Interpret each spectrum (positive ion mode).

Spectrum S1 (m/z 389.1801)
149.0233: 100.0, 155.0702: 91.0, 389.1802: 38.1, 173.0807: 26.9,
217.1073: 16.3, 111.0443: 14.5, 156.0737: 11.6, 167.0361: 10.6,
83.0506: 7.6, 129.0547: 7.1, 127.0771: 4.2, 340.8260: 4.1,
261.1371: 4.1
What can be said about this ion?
Tentatively 1,4,7,14,17-pentaoxacyclotricosane-8,13,18,23-tetrone, O=C1CCCCC(=O)OCCOC(=O)CCCCC(=O)OCCOCCO1 (C18H28O9, [M+H]+). Retention 17 s.
Assigned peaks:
m/z 83.0506 C5H7O+
m/z 111.0443 C6H7O2+
m/z 127.0771 C7H11O2+
m/z 129.0547 C6H9O3+
m/z 149.0233 C8H5O3+
m/z 167.0361 C8H7O4+
m/z 173.0807 C8H13O4+
m/z 217.1073 C10H17O5+ (loss of C8H12O4)
m/z 389.1802 C18H29O9+ (precursor)
Possible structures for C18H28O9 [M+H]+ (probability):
1,4,7,14,17-pentaoxacyclotricosane-8,13,18,23-tetrone, O=C1CCCCC(=O)OCCOC(=O)CCCCC(=O)OCCOCCO1 0.65
something else 0.35

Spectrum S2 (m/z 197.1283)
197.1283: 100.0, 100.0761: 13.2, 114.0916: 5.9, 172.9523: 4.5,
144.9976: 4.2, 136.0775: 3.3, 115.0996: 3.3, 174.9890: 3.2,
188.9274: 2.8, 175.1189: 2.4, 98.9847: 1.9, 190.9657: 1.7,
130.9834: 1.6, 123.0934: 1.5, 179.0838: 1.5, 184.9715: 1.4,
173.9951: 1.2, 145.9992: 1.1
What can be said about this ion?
Composition C10H17N2O2+; not identified further. A better scan would help confirm this. Retention 26 s.
Assigned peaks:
m/z 100.0761 C5H10NO+ (loss of C5H7NO)
m/z 114.0916 C6H12NO+ (loss of C4H5NO)
m/z 123.0934 C7H11N2+ (loss of C3H6O2)
m/z 136.0775 C8H10NO+ (loss of C2H7NO)
m/z 197.1283 C10H17N2O2+ (precursor)

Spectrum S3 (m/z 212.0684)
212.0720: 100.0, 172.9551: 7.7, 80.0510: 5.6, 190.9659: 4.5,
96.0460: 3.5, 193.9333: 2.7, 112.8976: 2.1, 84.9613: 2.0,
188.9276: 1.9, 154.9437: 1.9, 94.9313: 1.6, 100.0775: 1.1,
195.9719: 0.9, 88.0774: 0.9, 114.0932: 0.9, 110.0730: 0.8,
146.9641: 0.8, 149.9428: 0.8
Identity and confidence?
Losses from the precursor: H3PO4 to 114.0932. Fragments with one fitting formula: 114.0932 C6H12NO+, 100.0775 C5H10NO+, 96.0460 C5H6NO+, 88.0774 C4H10NO+, 80.0510 C5H6N+. No formula scored well. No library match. Retention 20 s.

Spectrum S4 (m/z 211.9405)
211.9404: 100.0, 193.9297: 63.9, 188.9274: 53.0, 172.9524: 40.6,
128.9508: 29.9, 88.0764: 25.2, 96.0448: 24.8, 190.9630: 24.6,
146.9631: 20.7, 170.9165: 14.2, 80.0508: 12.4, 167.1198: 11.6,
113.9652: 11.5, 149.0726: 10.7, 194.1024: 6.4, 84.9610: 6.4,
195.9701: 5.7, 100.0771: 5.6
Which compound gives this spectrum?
Probably not a sample metabolite as such: iron adduct ion, FeC3H7NO4Cl+. Retention 25 s.

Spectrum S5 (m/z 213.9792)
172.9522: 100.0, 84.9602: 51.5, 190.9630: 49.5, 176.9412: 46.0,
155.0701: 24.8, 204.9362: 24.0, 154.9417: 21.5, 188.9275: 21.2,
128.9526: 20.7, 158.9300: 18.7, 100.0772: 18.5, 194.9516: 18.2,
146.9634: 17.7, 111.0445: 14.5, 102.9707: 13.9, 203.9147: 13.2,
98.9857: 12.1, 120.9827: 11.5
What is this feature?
Reads as inorganic or metal-containing ion. Retention 23 s.

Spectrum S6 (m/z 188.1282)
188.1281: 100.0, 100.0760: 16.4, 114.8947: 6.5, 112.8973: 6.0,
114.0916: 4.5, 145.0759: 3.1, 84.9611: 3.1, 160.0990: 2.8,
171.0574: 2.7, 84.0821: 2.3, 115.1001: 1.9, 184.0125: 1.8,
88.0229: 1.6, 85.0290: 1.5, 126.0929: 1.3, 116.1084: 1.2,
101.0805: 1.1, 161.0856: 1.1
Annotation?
Best ion formula, uncertain: C9H18NO3+. Retention 19 s.
Assigned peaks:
m/z 84.0821 C5H10N+ (loss of C4H8O3)
m/z 85.0290 C4H5O2+ (loss of C5H13NO)
m/z 100.0760 C5H10NO+ (loss of C4H8O2)
m/z 114.0916 C6H12NO+ (loss of C3H6O2)
m/z 116.1084 C6H14NO+ (loss of C3H4O2)
m/z 126.0929 C7H12NO+ (loss of C2H6O2)
m/z 160.0990 C7H14NO3+ (loss of C2H4)
m/z 188.1281 C9H18NO3+ (precursor)

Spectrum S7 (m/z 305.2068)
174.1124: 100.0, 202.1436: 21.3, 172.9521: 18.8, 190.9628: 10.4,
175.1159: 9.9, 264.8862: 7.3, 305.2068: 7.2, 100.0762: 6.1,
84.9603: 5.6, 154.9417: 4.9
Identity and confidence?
Best ion formula, uncertain: C14H29N2O5+. Retention 22 s.
Assigned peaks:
m/z 100.0762 C5H10NO+
m/z 174.1124 C8H16NO3+ (loss of C6H13NO2)
m/z 202.1436 C10H20NO3+ (loss of C4H9NO2)
m/z 305.2068 C14H29N2O5+ (precursor)

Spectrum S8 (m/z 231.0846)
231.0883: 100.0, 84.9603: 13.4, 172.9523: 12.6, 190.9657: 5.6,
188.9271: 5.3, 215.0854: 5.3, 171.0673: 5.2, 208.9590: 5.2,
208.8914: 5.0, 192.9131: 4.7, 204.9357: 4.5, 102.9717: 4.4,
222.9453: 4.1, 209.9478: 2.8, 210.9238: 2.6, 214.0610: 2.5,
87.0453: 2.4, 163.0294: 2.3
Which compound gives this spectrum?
Composition C9H12N4NaO2+; not identified further. Another ion of the same compound would help confirm this. Retention 23 s.

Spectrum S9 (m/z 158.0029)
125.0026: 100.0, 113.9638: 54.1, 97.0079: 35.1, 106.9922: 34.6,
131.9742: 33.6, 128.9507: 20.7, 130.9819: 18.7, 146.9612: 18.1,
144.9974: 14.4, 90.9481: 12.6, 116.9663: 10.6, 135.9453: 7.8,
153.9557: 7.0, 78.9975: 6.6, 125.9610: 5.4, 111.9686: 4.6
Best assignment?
Reads as inorganic or metal-containing ion. Retention 25 s.

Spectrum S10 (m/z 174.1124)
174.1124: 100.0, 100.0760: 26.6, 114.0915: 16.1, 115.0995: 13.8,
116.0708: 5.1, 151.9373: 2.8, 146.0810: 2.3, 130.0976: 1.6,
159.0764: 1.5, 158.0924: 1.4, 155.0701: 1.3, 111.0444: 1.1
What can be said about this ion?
Likely formula C8H15NO3 ([M+H]+, ion C8H16NO3+). Retention 18 s.
Assigned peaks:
m/z 100.0760 C5H10NO+ (loss of C3H6O2)
m/z 111.0444 C6H7O2+ (loss of C2H9NO)
m/z 114.0915 C6H12NO+ (loss of C2H4O2)
m/z 116.0708 C5H10NO2+ (loss of C3H6O)
m/z 146.0810 C6H12NO3+ (loss of C2H4)
m/z 174.1124 C8H16NO3+ (precursor)
Possible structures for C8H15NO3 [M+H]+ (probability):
CC(=O)CC(C)NC(C)C(=O)O 0.13
something else 0.87

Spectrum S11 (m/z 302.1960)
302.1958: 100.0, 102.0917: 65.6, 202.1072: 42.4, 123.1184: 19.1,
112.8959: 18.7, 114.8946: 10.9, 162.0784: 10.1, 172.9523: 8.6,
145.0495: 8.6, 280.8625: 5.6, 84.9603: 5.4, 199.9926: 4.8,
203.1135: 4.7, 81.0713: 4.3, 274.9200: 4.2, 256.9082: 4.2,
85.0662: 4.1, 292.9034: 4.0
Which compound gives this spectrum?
Likely formula C15H27NO5 ([M+H]+, ion C15H28NO5+). Retention 20 s.
Assigned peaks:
m/z 81.0713 C6H9+
m/z 85.0662 C5H9O+
m/z 102.0917 C5H12NO+
m/z 123.1184 C9H15+ (loss of C6H13NO5)
m/z 145.0495 C6H9O4+ (loss of C9H19NO)
m/z 202.1072 C9H16NO4+ (loss of C6H12O)
m/z 302.1958 C15H28NO5+ (precursor)
Possible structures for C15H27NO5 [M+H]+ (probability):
CC1(C)CC(O)CC(C)(C)N1CCOC(=O)CCC(=O)O 0.28
something else 0.72

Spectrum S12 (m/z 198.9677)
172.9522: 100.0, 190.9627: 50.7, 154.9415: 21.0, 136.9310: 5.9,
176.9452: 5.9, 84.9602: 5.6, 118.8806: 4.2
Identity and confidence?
Reads as inorganic or metal-containing ion. Retention 22 s.

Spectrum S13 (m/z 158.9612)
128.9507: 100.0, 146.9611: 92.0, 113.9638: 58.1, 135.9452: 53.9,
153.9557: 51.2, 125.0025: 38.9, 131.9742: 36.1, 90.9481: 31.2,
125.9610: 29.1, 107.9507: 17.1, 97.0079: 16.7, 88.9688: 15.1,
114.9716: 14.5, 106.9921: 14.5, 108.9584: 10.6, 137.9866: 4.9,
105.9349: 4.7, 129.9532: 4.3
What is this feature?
Reads as inorganic or metal-containing ion. Retention 17 s.

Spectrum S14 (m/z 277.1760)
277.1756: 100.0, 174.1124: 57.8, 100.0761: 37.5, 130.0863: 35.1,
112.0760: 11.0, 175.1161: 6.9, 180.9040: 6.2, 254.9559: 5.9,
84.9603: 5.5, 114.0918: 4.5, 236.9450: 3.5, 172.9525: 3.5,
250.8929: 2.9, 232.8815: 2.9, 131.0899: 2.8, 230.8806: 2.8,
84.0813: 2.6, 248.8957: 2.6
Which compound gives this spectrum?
Likely formula C12H24N2O5 ([M+H]+, ion C12H25N2O5+). Retention 21 s.
Assigned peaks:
m/z 84.0813 C5H10N+ (loss of C7H15NO5)
m/z 100.0761 C5H10NO+ (loss of C7H15NO4)
m/z 112.0760 C6H10NO+ (loss of C6H15NO4)
m/z 114.0918 C6H12NO+ (loss of C6H13NO4)
m/z 130.0863 C6H12NO2+ (loss of C6H13NO3)
m/z 174.1124 C8H16NO3+ (loss of C4H9NO2)
m/z 277.1756 C12H25N2O5+ (precursor)
Possible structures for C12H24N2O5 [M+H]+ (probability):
[O-][N+]1(CCOCC[N+]2([O-])CCOCC2)CCOCC1 (in silico) 0.15
4-[2-(2-morpholin-4-yloxyethoxy)ethoxy]morpholine, C(CON1CCOCC1)OCCON1CCOCC1 0.04
something else 0.81

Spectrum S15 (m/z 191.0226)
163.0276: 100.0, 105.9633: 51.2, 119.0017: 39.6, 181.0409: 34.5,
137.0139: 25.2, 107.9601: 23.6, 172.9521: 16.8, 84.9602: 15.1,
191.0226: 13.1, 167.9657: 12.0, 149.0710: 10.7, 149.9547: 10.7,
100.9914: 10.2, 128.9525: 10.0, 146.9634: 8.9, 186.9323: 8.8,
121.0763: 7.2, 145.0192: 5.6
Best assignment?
Probably not a sample metabolite as such: calcium adduct ion, CaC6H10NO2Na+. Retention 22 s.

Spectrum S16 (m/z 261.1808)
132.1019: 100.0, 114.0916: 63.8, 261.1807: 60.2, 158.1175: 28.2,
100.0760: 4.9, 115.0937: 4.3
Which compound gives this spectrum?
Best ion formula, uncertain: C12H25N2O4+. Retention 22 s.
Assigned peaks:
m/z 100.0760 C5H10NO+ (loss of C7H15NO3)
m/z 114.0916 C6H12NO+ (loss of C6H13NO3)
m/z 132.1019 C6H14NO2+ (loss of C6H11NO2)
m/z 158.1175 C8H16NO2+ (loss of C4H9NO2)
m/z 261.1807 C12H25N2O4+ (precursor)

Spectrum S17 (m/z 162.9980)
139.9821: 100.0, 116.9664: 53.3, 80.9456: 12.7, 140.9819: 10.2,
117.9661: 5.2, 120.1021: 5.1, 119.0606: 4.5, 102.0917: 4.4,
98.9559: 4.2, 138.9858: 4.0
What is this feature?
Reads as inorganic or metal-containing ion. Retention 18 s.

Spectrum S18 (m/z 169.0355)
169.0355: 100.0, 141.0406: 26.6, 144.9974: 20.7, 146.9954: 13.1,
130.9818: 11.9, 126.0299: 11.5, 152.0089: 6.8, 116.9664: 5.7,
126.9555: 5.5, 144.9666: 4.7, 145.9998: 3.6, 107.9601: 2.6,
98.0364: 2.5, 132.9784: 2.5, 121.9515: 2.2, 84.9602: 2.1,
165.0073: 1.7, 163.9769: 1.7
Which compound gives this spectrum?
[M+H]+ of C5H4N4O3; a weak lead is Uric acid, O=c1[nH]c(=O)c2[nH]c(O)nc2[nH]1 or something close to it. Retention 24 s.

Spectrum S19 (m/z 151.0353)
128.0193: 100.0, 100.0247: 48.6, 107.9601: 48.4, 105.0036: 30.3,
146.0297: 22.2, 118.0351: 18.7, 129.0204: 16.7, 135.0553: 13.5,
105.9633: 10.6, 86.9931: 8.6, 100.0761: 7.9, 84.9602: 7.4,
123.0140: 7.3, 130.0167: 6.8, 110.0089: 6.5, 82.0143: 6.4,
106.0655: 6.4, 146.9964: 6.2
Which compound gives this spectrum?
Probably not a sample metabolite as such: magnesium adduct ion, MgC5H7N2O2+. Retention 23 s.

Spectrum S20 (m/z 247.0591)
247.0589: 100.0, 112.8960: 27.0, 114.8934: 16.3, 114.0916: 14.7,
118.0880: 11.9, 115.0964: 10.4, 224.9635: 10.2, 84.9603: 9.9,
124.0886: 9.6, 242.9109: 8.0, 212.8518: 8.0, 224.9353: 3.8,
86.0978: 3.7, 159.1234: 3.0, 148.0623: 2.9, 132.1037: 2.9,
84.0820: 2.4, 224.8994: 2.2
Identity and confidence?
Fragments with one fitting formula: 118.0880 C5H12NO2+, 86.0978 C5H12N+, 84.0820 C5H10N+. No formula scored well. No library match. Retention 20 s.

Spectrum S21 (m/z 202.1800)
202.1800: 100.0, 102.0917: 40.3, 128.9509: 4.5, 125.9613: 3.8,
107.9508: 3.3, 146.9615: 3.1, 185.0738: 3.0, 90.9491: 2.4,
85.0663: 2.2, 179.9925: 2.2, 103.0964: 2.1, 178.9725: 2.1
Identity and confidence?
Composition C11H24NO2+; not identified further. A better scan would help confirm this. Retention 26 s.
Assigned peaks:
m/z 85.0663 C5H9O+ (loss of C6H15NO)
m/z 102.0917 C5H12NO+ (loss of C6H12O)
m/z 202.1800 C11H24NO2+ (precursor)
Possible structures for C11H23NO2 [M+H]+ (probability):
4-Hydroxy-1-(2-hydroxyethyl)-2,2,6,6-tetramethylpiperidine, CC1(C)CC(O)CC(C)(C)N1CCO 0.10
something else 0.90

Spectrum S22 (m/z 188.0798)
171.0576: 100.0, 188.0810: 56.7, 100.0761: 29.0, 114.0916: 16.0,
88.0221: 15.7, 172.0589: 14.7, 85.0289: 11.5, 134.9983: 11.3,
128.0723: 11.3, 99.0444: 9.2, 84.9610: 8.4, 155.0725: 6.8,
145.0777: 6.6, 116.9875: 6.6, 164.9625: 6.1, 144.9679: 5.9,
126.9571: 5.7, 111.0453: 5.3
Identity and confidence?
Best ion formula, uncertain: C8H11N3NaO+. Another ion of the same compound would help confirm this. Retention 26 s.

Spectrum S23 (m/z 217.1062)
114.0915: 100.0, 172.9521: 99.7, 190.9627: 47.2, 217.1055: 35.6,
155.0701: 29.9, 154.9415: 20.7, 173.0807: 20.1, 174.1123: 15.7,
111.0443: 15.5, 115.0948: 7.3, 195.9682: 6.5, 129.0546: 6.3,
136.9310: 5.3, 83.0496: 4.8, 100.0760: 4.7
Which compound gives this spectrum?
Best ion formula, uncertain: C10H17O5+. Some main peaks are unassigned, so the spectrum may be mixed. Retention 19 s.

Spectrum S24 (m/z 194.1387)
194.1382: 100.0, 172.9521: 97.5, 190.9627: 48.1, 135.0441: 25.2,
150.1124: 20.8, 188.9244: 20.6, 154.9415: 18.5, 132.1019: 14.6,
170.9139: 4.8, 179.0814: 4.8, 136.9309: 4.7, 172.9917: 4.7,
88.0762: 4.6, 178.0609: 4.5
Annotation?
Likely formula C8H19NO4 ([M+H]+, ion C8H20NO4+). Some main peaks are unassigned, so the spectrum may be mixed. Retention 19 s.

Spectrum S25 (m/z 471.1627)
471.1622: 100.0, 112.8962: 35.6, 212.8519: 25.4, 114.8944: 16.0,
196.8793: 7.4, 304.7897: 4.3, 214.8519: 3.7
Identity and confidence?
Composition C20H32KO10+; not identified further. Another ion of the same compound would help confirm this. Retention 19 s.

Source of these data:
Source: Homo sapiens
Acquired on: Q Exactive
Study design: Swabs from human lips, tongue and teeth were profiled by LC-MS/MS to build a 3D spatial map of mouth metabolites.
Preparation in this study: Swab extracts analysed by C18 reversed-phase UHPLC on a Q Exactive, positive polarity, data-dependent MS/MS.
Method: C18 RP-UHPLC, Q Exactive, positive mode
Material: mouth swab
Data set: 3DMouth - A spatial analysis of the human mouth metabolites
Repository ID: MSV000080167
